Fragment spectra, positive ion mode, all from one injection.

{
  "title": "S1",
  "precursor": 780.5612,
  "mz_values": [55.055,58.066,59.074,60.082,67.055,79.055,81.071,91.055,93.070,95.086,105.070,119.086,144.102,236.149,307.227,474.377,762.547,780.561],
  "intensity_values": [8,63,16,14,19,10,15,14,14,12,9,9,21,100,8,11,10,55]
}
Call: Low-mass fragments fit 144.102 C7H14NO2+, 119.086 C9H11+, 105.070 C8H9+, 95.086 C7H11+, 93.070 C7H9+, 91.055 C7H7+, 81.071 C6H9+, 79.055 C6H7+, 67.055 C5H7+. Energy setting: 27.5.

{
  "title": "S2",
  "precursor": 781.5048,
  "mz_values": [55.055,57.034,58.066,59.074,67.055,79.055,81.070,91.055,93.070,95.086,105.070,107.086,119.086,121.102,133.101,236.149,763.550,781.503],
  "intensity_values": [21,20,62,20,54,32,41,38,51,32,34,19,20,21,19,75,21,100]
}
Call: Low-mass fragments fit 133.101 C10H13+, 121.102 C9H13+, 119.086 C9H11+, 107.086 C8H11+, 105.070 C8H9+, 95.086 C7H11+, 93.070 C7H9+, 91.055 C7H7+, 81.070 C6H9+, 79.055 C6H7+. Often a marker: 91.055 (benzyl or tropylium); isomers are possible. Energy setting: 27.5.

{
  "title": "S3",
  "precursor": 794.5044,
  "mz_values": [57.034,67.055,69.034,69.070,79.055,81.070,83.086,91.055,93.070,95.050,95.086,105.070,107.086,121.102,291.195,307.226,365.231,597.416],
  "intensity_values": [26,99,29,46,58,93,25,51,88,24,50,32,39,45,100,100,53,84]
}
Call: C43H72NO12+; most likely C43H68O12 as [M+NH4]+. No structure assigned. Energy setting: 27.5.
Annotated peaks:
  597.416 = C37H57O6+ (C6H15NO6 lost)
  121.102 = C9H13+
  107.086 = C8H11+
  105.070 = C8H9+
  95.086 = C7H11+
  95.050 = C6H7O+
  93.070 = C7H9+
  91.055 = C7H7+
  83.086 = C6H11+
  81.070 = C6H9+
  79.055 = C6H7+
  69.070 = C5H9+
  69.034 = C4H5O+
  67.055 = C5H7+
  57.034 = C3H5O+

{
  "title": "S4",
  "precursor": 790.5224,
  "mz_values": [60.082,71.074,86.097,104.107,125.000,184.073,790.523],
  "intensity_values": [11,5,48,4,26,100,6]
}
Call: Best ion formula, uncertain: C41H77NO11P+. Energy setting: 27.5.
Annotated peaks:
  790.523 = C41H77NO11P+ precursor
  184.073 = C5H15NO4P+
  125.000 = C2H6O4P+
  104.107 = C5H14NO+
  86.097 = C5H12N+
  60.082 = C3H10N+

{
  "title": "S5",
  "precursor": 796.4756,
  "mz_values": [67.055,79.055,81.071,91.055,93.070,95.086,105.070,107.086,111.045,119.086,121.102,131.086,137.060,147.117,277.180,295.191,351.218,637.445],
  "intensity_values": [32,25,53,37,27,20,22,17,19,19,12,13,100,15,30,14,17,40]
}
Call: Low-mass fragments fit 147.117 C11H15+, 131.086 C10H11+, 121.102 C9H13+, 119.086 C9H11+, 111.045 C6H7O2+, 107.086 C8H11+, 105.070 C8H9+, 95.086 C7H11+, 93.070 C7H9+, 91.055 C7H7+, 81.071 C6H9+, 79.055 C6H7+. Often a marker: 91.055 (benzyl or tropylium); isomers are possible. Energy setting: 27.5.

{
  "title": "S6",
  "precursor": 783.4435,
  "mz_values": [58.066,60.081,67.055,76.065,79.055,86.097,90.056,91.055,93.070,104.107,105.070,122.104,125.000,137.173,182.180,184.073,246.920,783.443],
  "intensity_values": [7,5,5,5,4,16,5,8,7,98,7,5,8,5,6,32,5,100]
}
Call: Low-mass fragments fit 105.070 C8H9+, 104.107 C5H14NO+, 93.070 C7H9+, 91.055 C7H7+, 86.097 C5H12N+, 60.081 C3H10N+. Often a marker: 104.107 (choline); isomers are possible. Energy setting: 27.5.

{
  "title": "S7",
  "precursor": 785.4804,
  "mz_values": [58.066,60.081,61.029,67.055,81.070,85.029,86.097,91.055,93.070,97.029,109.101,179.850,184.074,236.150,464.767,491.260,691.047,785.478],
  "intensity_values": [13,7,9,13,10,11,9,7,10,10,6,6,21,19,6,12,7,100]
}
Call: Low-mass fragments fit 109.101 C8H13+, 97.029 C5H5O2+, 93.070 C7H9+, 86.097 C5H12N+, 85.029 C4H5O2+, 81.070 C6H9+, 67.055 C5H7+, 60.081 C3H10N+. Often a marker: 85.029 (the acylcarnitine marker); isomers are possible. Energy setting: 27.5.

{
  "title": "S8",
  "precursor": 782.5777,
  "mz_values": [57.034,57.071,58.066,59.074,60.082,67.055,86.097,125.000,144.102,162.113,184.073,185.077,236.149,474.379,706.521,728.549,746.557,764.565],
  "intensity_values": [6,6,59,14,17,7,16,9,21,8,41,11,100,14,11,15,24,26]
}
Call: Mass differences fit 2 H2O to 746.557, 3 H2O to 728.549. Low-mass fragments fit 162.113 C7H16NO3+, 144.102 C7H14NO2+, 86.097 C5H12N+, 67.055 C5H7+. Energy setting: 27.5.

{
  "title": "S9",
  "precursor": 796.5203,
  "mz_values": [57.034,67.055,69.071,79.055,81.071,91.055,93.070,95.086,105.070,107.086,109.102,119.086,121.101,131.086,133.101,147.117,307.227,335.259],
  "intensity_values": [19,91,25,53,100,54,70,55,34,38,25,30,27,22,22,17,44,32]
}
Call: Low-mass fragments fit 147.117 C11H15+, 131.086 C10H11+, 119.086 C9H11+, 109.102 C8H13+, 107.086 C8H11+, 105.070 C8H9+, 95.086 C7H11+, 93.070 C7H9+, 91.055 C7H7+, 81.071 C6H9+, 79.055 C6H7+. Often a marker: 91.055 (benzyl or tropylium); isomers are possible. Energy setting: 27.5.

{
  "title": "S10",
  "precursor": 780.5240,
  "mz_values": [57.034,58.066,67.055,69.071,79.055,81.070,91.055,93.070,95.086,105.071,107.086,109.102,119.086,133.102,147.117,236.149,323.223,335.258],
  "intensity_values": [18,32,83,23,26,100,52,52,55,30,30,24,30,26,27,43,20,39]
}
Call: Low-mass fragments fit 147.117 C11H15+, 133.102 C10H13+, 119.086 C9H11+, 109.102 C8H13+, 107.086 C8H11+, 105.071 C8H9+, 95.086 C7H11+, 93.070 C7H9+, 91.055 C7H7+, 81.070 C6H9+. Often a marker: 91.055 (benzyl or tropylium); isomers are possible. Energy setting: 27.5.

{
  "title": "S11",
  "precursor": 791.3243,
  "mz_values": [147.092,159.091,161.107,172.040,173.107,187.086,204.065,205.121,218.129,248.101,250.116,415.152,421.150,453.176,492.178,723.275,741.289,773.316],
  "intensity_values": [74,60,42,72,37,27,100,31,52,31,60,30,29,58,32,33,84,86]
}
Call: Mass differences fit H2O to 773.316. Low-mass fragments fit 147.092 C9H11N2+. Energy setting: 27.5.

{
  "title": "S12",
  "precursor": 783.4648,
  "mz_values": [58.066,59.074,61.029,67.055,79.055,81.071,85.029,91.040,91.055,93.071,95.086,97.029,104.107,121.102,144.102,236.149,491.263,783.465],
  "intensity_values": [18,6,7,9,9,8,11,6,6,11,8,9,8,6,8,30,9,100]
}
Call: Low-mass fragments fit 144.102 C7H14NO2+, 121.102 C9H13+, 104.107 C5H14NO+, 97.029 C5H5O2+, 95.086 C7H11+, 93.071 C7H9+, 91.040 C3H7O3+, 85.029 C4H5O2+. Often a marker: 104.107 (choline); isomers are possible. Energy setting: 27.5.

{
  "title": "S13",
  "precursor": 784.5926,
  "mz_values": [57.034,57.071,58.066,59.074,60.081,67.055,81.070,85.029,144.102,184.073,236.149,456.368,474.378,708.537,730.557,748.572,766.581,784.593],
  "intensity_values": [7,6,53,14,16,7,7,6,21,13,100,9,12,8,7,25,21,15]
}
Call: Low-mass fragments fit 144.102 C7H14NO2+, 85.029 C4H5O2+, 81.070 C6H9+, 67.055 C5H7+, 57.071 C4H9+. Energy setting: 27.5.

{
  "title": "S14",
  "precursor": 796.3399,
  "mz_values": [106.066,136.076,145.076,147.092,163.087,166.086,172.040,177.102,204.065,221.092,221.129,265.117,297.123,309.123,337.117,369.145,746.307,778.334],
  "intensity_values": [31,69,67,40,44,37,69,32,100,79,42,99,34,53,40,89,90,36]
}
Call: Low-mass fragments fit 147.092 C9H11N2+, 145.076 C9H9N2+, 136.076 C8H10NO+, 106.066 C7H8N+. Often a marker: 136.076 (tyrosine immonium); isomers are possible. Energy setting: 27.5.

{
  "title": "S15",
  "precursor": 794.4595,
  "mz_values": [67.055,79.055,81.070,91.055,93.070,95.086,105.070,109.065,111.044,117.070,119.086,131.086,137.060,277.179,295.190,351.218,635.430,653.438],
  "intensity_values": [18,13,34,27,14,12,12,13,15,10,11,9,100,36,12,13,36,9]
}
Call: Best ion formula, uncertain: C42H69NO11P+. Energy setting: 27.5.
Annotated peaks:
  351.218 = C20H31O5+
  295.190 = C17H27O4+
  137.060 = C8H9O2+
  131.086 = C10H11+
  119.086 = C9H11+
  117.070 = C9H9+
  111.044 = C6H7O2+
  109.065 = C7H9O+
  105.070 = C8H9+
  95.086 = C7H11+
  93.070 = C7H9+
  91.055 = C7H7+
  81.070 = C6H9+
  79.055 = C6H7+
  67.055 = C5H7+

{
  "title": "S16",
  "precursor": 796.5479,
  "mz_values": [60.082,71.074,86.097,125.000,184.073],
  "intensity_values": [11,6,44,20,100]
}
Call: C44H79NO9P+; most likely C44H78NO9P as [M+H]+. No structure assigned. Energy setting: 27.5.
Annotated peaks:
  184.073 = C5H15NO4P+
  125.000 = C2H6O4P+
  86.097 = C5H12N+
  60.082 = C3H10N+

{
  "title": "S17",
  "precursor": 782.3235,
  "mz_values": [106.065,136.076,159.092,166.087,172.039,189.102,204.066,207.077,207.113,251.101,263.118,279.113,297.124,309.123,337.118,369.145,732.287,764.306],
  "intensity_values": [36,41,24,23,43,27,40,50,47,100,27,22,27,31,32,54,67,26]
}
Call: Low-mass fragments fit 166.087 C9H12NO2+, 159.092 C10H11N2+, 136.076 C8H10NO+, 106.065 C7H8N+. Often a marker: 159.092 (tryptophan immonium), 136.076 (tyrosine immonium); isomers are possible. Energy setting: 27.5.

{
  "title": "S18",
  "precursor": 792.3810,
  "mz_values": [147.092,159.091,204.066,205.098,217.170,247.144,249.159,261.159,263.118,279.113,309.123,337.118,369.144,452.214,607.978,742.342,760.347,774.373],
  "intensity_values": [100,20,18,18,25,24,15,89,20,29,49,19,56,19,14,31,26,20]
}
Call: Mass differences fit H2O to 774.373. Energy setting: 27.5.

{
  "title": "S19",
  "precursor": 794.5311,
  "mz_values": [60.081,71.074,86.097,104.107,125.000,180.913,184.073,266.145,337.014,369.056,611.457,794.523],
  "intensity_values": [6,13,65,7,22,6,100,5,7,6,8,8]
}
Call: Low-mass fragments fit 104.107 C5H14NO+, 86.097 C5H12N+, 60.081 C3H10N+. Energy setting: 27.5.

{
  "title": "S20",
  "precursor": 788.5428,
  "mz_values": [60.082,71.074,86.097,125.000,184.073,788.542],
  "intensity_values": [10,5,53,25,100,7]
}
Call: Probably PS 36:2, C42H78NO10P, as [M+H]+. Energy setting: 27.5.
Annotated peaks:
  788.542 = C42H79NO10P+ precursor
  184.073 = C5H15NO4P+
  125.000 = C2H6O4P+
  86.097 = C5H12N+
  60.082 = C3H10N+

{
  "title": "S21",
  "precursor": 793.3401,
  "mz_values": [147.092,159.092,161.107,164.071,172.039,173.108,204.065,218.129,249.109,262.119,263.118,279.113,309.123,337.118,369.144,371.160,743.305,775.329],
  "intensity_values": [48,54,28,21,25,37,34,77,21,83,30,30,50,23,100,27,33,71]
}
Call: Low-mass fragments fit 173.108 C11H13N2+, 161.107 C10H13N2+, 159.092 C10H11N2+, 147.092 C9H11N2+. Often a marker: 159.092 (tryptophan immonium); isomers are possible. Energy setting: 27.5.

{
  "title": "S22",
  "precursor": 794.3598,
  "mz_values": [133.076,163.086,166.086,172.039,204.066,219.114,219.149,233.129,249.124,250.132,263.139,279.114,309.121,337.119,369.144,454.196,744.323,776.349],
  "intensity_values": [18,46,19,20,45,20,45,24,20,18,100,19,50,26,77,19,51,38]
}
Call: Low-mass fragments fit 133.076 C8H9N2+. Energy setting: 27.5.

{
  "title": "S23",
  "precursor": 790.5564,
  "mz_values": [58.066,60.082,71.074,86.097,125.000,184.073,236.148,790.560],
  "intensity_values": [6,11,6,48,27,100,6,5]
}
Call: Tentatively the lipid PC 34:2;O2 (C42H80NO10P, [M+H]+). Energy setting: 27.5.
Annotated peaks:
  790.560 = C42H81NO10P+ precursor
  184.073 = C5H15NO4P+
  125.000 = C2H6O4P+
  86.097 = C5H12N+
  60.082 = C3H10N+
  58.066 = C3H8N+

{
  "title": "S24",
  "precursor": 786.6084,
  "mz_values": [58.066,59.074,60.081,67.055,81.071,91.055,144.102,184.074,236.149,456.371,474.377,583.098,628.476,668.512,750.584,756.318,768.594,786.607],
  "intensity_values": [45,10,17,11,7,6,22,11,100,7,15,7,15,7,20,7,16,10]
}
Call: Low-mass fragments fit 144.102 C7H14NO2+, 91.055 C7H7+, 81.071 C6H9+, 67.055 C5H7+. Energy setting: 27.5.

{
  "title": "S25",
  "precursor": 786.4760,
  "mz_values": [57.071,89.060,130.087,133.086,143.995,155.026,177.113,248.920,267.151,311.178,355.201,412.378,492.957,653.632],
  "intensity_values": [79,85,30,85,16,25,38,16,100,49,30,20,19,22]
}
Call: Low-mass fragments fit 133.086 C6H13O3+, 130.087 C6H12NO2+, 89.060 C4H9O2+. Often a marker: 133.086 (polyethylene glycol unit), 89.060 (polyethylene glycol unit); isomers are possible. Energy setting: 27.5.

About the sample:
Study organism: Marchantia polymorpha
Instrument: Q Exactive
Data set: Reference metabolome of Marchantia polymorpha, several tissues, redundant spectra removed
